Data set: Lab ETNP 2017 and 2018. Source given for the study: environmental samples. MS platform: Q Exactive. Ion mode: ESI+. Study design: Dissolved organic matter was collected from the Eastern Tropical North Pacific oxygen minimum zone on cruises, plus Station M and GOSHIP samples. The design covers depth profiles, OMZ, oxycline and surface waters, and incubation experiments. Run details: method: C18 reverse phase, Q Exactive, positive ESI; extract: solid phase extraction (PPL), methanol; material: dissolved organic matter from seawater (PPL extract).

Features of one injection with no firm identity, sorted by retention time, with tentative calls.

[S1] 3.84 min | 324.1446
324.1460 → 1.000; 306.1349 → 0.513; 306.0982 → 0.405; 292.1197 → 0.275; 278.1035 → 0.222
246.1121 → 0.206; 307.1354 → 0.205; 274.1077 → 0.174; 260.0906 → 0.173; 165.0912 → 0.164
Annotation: Ion C16H22NO6+, likely [M+H]+ of C16H21NO6; structure open. (p = 0.79).
Peaks:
- 324.1460 = C16H22NO6+ precursor
- 306.1349 = C16H20NO5+ (loss of H2O)
- 278.1035 = C14H16NO5+ (loss of C2H6O)
- 274.1077 = C15H16NO4+ (loss of CH6O2)
- 246.1121 = C14H16NO3+ (loss of C2H6O3)
- 165.0912 = C10H13O2+ (loss of C6H9NO4)

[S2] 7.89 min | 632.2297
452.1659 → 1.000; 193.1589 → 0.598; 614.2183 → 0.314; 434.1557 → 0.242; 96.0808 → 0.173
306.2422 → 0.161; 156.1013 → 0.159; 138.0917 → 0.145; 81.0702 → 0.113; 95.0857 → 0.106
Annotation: Ranked ion formulas (unconfirmed): C38H34NO8+, score 0.59. Assuming C38H34NO8+: fragment formulas: 614.2183 C38H32NO7+, 452.1659 C32H22NO2+, 434.1557 C32H20NO+, 193.1589 C13H21O+, 156.1013 C8H14NO2+, 138.0917 C8H12NO+, 96.0808 C6H10N+, 95.0857 C7H11+, 81.0702 C6H9+. Losses from the precursor: H2O to 614.2183, C6H12O6 to 452.1659.

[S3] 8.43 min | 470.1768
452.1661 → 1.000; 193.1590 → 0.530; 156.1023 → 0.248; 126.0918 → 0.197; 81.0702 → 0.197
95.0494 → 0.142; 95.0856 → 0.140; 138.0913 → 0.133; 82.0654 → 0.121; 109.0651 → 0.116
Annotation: Ranked ion formulas (unconfirmed): C20H28N3O10+, score 0.81; C23H33ClNO5S+, score 0.17. If right, neutral C20H27N3O10, [M+H]+. Assuming C20H28N3O10+: fragment formulas: 452.1661 C20H26N3O9+, 193.1590 C13H21O+, 156.1023 C8H14NO2+, 138.0913 C8H12NO+, 126.0918 C7H12NO+, 109.0651 C7H9O+, 95.0856 C7H11+, 95.0494 C6H7O+, 82.0654 C5H8N+, 81.0702 C6H9+. Losses from the precursor: H2O to 452.1661.

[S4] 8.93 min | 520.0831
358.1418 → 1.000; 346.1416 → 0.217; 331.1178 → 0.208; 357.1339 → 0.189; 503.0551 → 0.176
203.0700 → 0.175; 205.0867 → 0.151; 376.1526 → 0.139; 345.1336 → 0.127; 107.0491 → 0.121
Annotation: Small ions: 107.0491 C7H7O+.

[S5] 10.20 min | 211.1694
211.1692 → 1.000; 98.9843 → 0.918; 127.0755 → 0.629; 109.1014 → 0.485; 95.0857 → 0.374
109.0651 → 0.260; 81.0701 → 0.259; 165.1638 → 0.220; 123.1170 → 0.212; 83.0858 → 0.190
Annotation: Ion C13H23O2+, likely [M+H]+ of C13H22O2; structure open. (p = 0.94).
Peaks:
- 211.1692 = C13H23O2+ precursor
- 165.1638 = C12H21+ (loss of CH2O2)
- 127.0755 = C7H11O2+ (loss of C6H12)
- 123.1170 = C9H15+ (loss of C4H8O2)
- 109.1014 = C8H13+ (loss of C5H10O2)
- 109.0651 = C7H9O+ (loss of C6H14O)
- 95.0857 = C7H11+ (loss of C6H12O2)
- 83.0858 = C6H11+ (loss of C7H12O2)
- 81.0701 = C6H9+ (loss of C7H14O2)

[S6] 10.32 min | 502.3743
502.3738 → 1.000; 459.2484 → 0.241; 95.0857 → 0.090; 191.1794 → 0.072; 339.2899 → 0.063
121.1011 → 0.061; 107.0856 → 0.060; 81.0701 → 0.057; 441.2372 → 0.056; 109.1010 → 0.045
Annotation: Ion C27H52NO7+, likely [M+NH4]+ of C27H48O7; structure open. Likely class: Benzene and substituted derivatives. This scan alone may not settle the call. (p = 0.90).
Peaks:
- 502.3738 = C27H52NO7+ precursor
- 339.2899 = C21H39O3+ (loss of C6H13NO4)
- 191.1794 = C14H23+
- 121.1011 = C9H13+
- 109.1010 = C8H13+
- 107.0856 = C8H11+
- 95.0857 = C7H11+
- 81.0701 = C6H9+
Structure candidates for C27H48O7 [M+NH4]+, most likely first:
- CCCCCCC(C)(C)c1ccc(OCCOCCOCCOCCOCCOCCO)cc1 (0.19)
- CCCCCCCCCc1ccc(OCCOCCOCCOCCOCCOCCO)cc1 (0.12)
- other (0.69)

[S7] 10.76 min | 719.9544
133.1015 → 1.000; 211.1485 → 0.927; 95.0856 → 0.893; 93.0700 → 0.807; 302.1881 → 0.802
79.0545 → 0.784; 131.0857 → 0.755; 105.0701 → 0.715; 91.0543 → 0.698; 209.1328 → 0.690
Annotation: Small ions: 133.1015 C10H13+, 131.0857 C10H11+, 105.0701 C8H9+, 95.0856 C7H11+, 93.0700 C7H9+, 91.0543 C7H7+, 79.0545 C6H7+. Often a marker: 91.0543 (benzyl or tropylium); isomers are possible.

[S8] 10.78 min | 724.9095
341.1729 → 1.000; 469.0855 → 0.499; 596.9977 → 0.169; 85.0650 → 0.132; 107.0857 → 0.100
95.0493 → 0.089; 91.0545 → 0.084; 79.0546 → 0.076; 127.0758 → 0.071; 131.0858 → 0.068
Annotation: Small ions: 131.0858 C10H11+, 127.0758 C7H11O2+, 107.0857 C8H11+, 95.0493 C6H7O+, 91.0545 C7H7+, 85.0650 C5H9O+, 79.0546 C6H7+.

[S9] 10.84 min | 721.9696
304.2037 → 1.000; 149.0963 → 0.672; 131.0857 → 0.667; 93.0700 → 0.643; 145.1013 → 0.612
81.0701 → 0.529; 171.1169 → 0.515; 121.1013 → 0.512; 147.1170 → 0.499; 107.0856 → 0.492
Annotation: Small ions: 171.1169 C13H15+, 149.0963 C10H13O+, 147.1170 C11H15+, 145.1013 C11H13+, 131.0857 C10H11+, 121.1013 C9H13+, 107.0856 C8H11+, 93.0700 C7H9+, 81.0701 C6H9+.
